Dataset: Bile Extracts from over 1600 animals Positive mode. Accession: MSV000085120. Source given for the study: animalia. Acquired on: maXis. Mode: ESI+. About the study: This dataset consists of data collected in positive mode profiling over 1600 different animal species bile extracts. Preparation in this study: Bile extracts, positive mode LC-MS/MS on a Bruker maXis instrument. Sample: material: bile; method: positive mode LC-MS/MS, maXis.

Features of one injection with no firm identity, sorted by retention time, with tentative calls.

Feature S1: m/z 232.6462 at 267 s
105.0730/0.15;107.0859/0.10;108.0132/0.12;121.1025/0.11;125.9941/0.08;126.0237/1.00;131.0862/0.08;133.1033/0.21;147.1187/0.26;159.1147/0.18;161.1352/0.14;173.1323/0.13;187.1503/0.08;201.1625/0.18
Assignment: No formula scored well. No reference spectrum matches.

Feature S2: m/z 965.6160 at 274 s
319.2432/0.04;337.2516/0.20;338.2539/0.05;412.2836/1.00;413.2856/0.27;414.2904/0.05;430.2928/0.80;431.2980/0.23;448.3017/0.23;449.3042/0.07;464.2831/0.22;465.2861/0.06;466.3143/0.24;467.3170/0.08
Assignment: C54H93O10S2+; most likely C27H46O5S as [2M+H]+. No structure assigned. This ion alone may not settle the call. Estimated probability 0.74.
Peak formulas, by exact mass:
  319.2432 = C24H31+
  337.2516 = C24H33O+

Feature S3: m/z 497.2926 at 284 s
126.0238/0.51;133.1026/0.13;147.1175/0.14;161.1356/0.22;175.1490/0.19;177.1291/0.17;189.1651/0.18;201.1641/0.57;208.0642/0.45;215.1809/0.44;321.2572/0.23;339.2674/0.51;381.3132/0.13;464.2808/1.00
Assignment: The ion is C27H45O6S+. Likely class: Steroids and steroid derivatives. This scan alone may not settle the call. Estimated probability 0.98.
Peak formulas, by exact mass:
  133.1026 = C10H13+
  147.1175 = C11H15+
  161.1356 = C9H21S+
  175.1490 = C13H19+
  177.1291 = C12H17O+
  189.1651 = C14H21+
  201.1641 = C15H21+
  215.1809 = C16H23+
  321.2572 = C24H33+
  339.2674 = C24H35O+

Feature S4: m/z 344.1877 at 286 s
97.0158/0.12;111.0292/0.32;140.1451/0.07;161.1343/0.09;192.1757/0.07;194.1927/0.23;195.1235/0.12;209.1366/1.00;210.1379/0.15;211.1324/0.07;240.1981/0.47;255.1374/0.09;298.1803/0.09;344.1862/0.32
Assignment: Tentative composition C17H30NO4S+. Estimated probability 0.87.
Peak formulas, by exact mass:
  140.1451 = C9H18N+
  161.1343 = C12H17+
  192.1757 = C13H22N+
  194.1927 = C13H24N+
  209.1366 = C13H21S+
  211.1324 = C12H19O3+
  240.1981 = C14H26NO2+
  344.1862 = C17H30NO4S+ (precursor)

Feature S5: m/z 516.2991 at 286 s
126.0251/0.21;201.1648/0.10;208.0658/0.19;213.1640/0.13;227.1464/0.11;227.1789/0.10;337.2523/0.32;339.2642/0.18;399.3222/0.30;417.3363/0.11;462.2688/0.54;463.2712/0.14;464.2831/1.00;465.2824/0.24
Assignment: The ion is C26H46NO7S+.

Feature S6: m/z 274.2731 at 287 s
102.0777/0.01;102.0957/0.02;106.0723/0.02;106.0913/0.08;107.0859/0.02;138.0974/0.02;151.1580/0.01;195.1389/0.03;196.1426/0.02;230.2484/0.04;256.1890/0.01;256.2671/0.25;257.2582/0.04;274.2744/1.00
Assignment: Tentative composition C16H36NO2+. This scan alone may not settle the call.

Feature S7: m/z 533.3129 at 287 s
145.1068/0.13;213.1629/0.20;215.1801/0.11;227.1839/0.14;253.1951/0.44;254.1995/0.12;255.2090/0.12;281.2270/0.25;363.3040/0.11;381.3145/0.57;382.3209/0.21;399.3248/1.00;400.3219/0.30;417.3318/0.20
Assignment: The ion is C27H49O8S+. Some main peaks are unassigned, so the spectrum may be mixed.

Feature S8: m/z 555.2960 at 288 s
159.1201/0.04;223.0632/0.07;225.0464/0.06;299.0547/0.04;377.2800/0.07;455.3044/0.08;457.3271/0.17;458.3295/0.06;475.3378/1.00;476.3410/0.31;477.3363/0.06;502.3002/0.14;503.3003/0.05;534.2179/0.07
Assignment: C27H48NaO8S+; most likely C27H48O8S as [M+Na]+. No structure assigned. Likely class: Steroids and steroid derivatives. Estimated probability 0.85.
Peak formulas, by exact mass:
  223.0632 = C8H15O5S+
  457.3271 = C27H46NaO4+
  475.3378 = C27H48NaO5+

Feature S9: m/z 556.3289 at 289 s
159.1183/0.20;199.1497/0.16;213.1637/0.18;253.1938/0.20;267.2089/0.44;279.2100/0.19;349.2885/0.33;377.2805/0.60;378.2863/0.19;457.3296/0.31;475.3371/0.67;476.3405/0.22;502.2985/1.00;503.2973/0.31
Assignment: C29H50NO7S+; most likely C29H49NO7S as [M+H]+. No structure assigned. Likely class: Steroids and steroid derivatives. Estimated probability 0.74.
Possible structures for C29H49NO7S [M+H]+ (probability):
  CC(=CCCC(C)C1CCC2C3C(O)CC4CC(O)CCC4(C)C3CC(O)C12C)C(=O)NCCS(=O)(=O)O (in silico): 12%
  not listed: 88%
Peak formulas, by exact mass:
  159.1183 = C12H15+
  199.1497 = C15H19+
  213.1637 = C16H21+
  253.1938 = C19H25+
  267.2089 = C20H27+
  279.2100 = C21H27+
  349.2885 = C26H37+
  457.3296 = C29H45O4+
  502.2985 = C29H44NO4S+

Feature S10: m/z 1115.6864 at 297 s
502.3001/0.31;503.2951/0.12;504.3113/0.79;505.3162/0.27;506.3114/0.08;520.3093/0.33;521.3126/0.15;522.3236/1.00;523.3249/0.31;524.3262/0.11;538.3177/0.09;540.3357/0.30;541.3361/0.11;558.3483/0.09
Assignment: Tentative composition C58H103N2O14S2+. Some main peaks are unassigned, so the spectrum may be mixed.

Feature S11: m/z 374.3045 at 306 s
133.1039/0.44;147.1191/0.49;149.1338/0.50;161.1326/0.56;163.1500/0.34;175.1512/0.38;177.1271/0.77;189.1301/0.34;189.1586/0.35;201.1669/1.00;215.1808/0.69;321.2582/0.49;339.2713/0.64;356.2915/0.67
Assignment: Tentative composition C24H40NO2+.

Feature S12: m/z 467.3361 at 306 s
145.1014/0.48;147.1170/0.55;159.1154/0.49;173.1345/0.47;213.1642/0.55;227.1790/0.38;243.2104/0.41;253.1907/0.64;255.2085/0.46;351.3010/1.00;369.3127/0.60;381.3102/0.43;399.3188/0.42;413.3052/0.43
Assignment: The ion is C27H47O6+. Likely class: Steroids and steroid derivatives. This scan alone may not settle the call. Estimated probability 0.98.
Peak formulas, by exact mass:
  145.1014 = C11H13+
  147.1170 = C11H15+
  173.1345 = C13H17+
  213.1642 = C16H21+
  227.1790 = C17H23+
  243.2104 = C18H27+
  369.3127 = C26H41O+
  413.3052 = C27H41O3+

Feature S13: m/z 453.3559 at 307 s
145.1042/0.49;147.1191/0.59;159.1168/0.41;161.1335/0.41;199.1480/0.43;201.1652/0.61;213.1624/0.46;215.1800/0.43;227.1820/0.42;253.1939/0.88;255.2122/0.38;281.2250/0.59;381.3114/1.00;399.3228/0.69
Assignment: The ion is C27H49O5+.

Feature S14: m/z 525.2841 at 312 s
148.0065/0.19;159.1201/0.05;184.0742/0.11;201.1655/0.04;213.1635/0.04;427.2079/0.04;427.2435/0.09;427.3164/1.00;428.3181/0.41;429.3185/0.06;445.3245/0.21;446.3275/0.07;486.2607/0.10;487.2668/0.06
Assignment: C26H46NaO7S+; most likely C26H46O7S as [M+Na]+. No structure assigned. Likely class: Steroids and steroid derivatives. This scan alone may not settle the call. Estimated probability 0.90.
Peak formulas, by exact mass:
  159.1201 = C9H19S+
  201.1655 = C15H21+
  427.3164 = C26H44NaO3+
  487.2668 = C23H44NaO7S+

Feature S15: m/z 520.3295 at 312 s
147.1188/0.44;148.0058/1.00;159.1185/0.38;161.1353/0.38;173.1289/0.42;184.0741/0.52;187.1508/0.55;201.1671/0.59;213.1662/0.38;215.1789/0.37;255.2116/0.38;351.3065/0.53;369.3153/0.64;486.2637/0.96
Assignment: No formula scored well. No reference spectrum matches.
